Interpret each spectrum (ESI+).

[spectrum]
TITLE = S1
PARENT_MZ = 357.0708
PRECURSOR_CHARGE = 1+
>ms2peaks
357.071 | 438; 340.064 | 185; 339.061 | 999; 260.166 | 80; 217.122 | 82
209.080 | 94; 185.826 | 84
Candidate ion formulas, none certain: C20H18ClO2S+ 0.20; C18H14FN2O3S+ 0.08. Precursor loses H2O to 339.061. Eluted at 206 s.

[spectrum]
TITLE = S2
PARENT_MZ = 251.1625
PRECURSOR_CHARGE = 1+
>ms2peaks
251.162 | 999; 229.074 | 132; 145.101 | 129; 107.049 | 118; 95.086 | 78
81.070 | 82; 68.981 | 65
Ion formula probably C13H24NaO3+. This scan alone may not settle the call. Eluted at 208 s.
Fragment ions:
  m/z 81.070 C6H9+ (C7H15NaO3 lost)
  m/z 95.086 C7H11+ (C6H13NaO3 lost)
  m/z 107.049 C7H7O+ (C6H17NaO2 lost)
  m/z 145.101 C11H13+ (C2H11NaO3 lost)
  m/z 251.162 C13H24NaO3+ precursor
Possible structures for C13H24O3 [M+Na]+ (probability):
  CC1CCC(C(C)C)C2(C1)OCC(CO)O2 (28%)
  not listed (72%)

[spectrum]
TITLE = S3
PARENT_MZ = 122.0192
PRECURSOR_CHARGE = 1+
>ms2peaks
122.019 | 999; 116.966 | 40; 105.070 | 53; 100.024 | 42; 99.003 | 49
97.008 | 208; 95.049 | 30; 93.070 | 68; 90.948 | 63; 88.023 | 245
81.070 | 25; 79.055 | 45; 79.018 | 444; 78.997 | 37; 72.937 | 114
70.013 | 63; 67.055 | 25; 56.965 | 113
Unassigned. Eluted at 213 s.

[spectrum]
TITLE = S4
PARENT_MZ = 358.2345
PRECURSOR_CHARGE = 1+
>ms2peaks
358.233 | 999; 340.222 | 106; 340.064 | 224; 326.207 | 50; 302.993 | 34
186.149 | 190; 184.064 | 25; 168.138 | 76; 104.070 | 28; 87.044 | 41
Ion formula probably C17H32N3O5+. This scan alone may not settle the call. Eluted at 203 s.
Fragment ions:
  m/z 87.044 C4H7O2+
  m/z 104.070 C4H10NO2+
  m/z 168.138 C10H18NO+ (C7H14N2O4 lost)
  m/z 184.064 C11H8N2O+•
  m/z 186.149 C10H20NO2+ (C7H12N2O3 lost)
  m/z 326.207 C16H28N3O4+ (CH4O lost)
  m/z 358.233 C17H32N3O5+ precursor

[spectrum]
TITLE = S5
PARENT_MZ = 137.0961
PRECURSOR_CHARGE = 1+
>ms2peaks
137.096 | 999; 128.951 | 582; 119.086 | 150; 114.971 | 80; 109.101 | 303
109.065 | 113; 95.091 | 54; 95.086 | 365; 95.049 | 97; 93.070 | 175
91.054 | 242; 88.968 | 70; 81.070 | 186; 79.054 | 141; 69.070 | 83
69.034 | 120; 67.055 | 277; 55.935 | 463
Ion formula C9H13O+; adduct and structure open. Eluted at 207 s.
Fragment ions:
  m/z 67.055 C5H7+ (C4H6O lost)
  m/z 69.034 C4H5O+ (C5H8 lost)
  m/z 69.070 C5H9+ (C4H4O lost)
  m/z 79.054 C6H7+ (C3H6O lost)
  m/z 81.070 C6H9+ (C3H4O lost)
  m/z 91.054 C7H7+ (C2H6O lost)
  m/z 93.070 C7H9+ (C2H4O lost)
  m/z 95.049 C6H7O+ (C3H6 lost)
  m/z 95.086 C7H11+ (C2H2O lost)
  m/z 109.065 C7H9O+ (C2H4 lost)
  m/z 109.101 C8H13+ (CO lost)
  m/z 119.086 C9H11+ (H2O lost)
  m/z 137.096 C9H13O+ precursor

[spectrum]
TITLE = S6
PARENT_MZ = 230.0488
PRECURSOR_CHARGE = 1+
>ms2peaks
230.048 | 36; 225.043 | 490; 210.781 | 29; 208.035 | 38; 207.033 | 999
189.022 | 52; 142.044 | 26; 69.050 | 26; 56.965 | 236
Reads as siloxane background ion. Eluted at 216 s.

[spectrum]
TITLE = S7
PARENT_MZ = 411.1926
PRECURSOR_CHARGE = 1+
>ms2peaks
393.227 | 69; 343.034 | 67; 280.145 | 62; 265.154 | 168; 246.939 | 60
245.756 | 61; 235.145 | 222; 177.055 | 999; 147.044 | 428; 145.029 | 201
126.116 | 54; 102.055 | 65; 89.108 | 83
Likely COc1cc(C=CC(=O)NCCCCNC(=O)C=Cc2ccc(O)cc2)ccc1O (C23H26N2O5, [M+H]+). Eluted at 217 s.
Fragment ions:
  m/z 89.108 C4H13N2+
  m/z 102.055 C4H8NO2+
  m/z 145.029 C9H5O2+
  m/z 147.044 C9H7O2+ coumaroyl acylium
  m/z 177.055 C10H9O3+ feruloyl acylium
  m/z 235.145 C13H19N2O2+ (piece *NCCCCNC(=O)C=Cc1ccc(O)cc1)
  m/z 265.154 C14H21N2O3+ (C9H6O2 lost)
Possible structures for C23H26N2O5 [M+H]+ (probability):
  COc1cc(C=CC(=O)NCCCCNC(=O)C=Cc2ccc(O)cc2)ccc1O (71%)
  Coumaroyl feruloylputrescine, COc1cc(C=CC(=O)N(CCCCN)C(=O)C=Cc2ccc(O)cc2)ccc1O (4%)
  not listed (25%)

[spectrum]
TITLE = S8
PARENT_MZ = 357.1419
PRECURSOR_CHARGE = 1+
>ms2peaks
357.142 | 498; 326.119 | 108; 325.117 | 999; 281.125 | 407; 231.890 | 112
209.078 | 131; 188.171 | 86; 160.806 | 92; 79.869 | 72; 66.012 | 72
Ion C17H22N2NaO5+, likely [M+Na]+ of C17H22N2O5; structure open. Eluted at 215 s.
Fragment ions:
  m/z 209.078 C9H14NaO4+ (C8H8N2O lost)
  m/z 281.125 C14H19NO5+•
  m/z 325.117 C16H18N2NaO4+ (CH4O lost)
  m/z 357.142 C17H22N2NaO5+ precursor

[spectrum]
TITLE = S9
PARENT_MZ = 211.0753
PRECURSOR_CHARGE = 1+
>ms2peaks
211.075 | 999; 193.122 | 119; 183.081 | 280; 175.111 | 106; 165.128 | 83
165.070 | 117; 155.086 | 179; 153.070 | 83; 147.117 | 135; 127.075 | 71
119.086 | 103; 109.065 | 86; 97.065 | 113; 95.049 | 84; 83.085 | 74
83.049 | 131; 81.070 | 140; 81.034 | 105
Ion formula probably C14H11O2+. Eluted at 202 s.

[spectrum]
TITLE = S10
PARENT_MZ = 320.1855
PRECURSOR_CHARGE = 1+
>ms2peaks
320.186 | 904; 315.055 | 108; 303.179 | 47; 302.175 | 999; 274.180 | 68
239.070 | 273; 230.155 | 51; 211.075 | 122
Ion C18H26NO4+, likely [M+H]+ of C18H25NO4; structure open. Eluted at 202 s.
Fragment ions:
  m/z 230.155 C15H20NO+ (C3H6O3 lost)
  m/z 274.180 C17H24NO2+ (CH2O2 lost)
  m/z 302.175 C18H24NO3+ (H2O lost)
  m/z 320.186 C18H26NO4+ precursor

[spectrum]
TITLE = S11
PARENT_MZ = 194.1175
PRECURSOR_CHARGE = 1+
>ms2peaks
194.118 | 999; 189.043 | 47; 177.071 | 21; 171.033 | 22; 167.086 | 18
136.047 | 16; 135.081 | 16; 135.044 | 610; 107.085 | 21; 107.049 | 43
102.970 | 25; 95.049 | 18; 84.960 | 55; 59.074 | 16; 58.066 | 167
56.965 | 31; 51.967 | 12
[M]+ of C11H16NO2; best candidate, uncertain: (4-carboxyphenyl)methyl-trimethylazanium, C[N+](C)(C)Cc1ccc(C(=O)O)cc1. Eluted at 219 s.
Fragment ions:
  m/z 58.066 C3H8N+ (C8H8O2 lost)
  m/z 107.049 C7H7O+ (C4H9NO lost)
  m/z 135.044 C8H7O2+ (C3H9N lost)
  m/z 194.118 C11H16NO2+ precursor
Possible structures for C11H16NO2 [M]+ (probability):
  (4-carboxyphenyl)methyl-trimethylazanium, C[N+](C)(C)Cc1ccc(C(=O)O)cc1 (55%)
  (3-carboxyphenyl)methyl-trimethylazanium, C[N+](C)(C)Cc1cccc(C(=O)O)c1 (6%)
  not listed (39%)

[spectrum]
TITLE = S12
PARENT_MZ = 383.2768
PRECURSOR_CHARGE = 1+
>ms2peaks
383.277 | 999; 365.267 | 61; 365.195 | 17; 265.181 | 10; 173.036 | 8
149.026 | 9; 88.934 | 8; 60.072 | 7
Ion formula probably C20H40NaO5+. This scan alone may not settle the call. Eluted at 219 s.
Fragment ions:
  m/z 365.267 C20H38NaO4+ (H2O lost)
  m/z 383.277 C20H40NaO5+ precursor

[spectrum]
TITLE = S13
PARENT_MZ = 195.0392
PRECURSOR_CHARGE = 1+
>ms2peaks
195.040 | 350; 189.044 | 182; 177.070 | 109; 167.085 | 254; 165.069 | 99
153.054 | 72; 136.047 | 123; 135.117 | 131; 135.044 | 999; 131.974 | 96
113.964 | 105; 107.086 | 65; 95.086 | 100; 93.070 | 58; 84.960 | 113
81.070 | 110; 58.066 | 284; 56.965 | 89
No confident match or formula. Eluted at 217 s.

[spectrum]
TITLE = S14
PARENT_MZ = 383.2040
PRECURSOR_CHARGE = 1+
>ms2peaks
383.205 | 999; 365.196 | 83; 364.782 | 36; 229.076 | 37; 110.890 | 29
Ion formula probably C18H32NaO7+. This scan alone may not settle the call. Eluted at 210 s.

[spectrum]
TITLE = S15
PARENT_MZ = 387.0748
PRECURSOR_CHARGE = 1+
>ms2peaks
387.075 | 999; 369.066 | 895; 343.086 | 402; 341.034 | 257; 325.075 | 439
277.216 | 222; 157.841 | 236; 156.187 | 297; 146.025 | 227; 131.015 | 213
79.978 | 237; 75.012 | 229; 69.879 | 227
Precursor loses CO2 to 343.086, C2H6O to 341.034. Eluted at 203 s.

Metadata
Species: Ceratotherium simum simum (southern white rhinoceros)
Acquired on: Q Exactive
Material: feces
Health: healthy
Sex: female
Method: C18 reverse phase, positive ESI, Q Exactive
Extract: methanol-water (1:1)
Setting: zoo
Latitude and longitude as deposited: 32.88 N, 117.23 W
Study: SD Zoo - Rhino fecal samples 2019
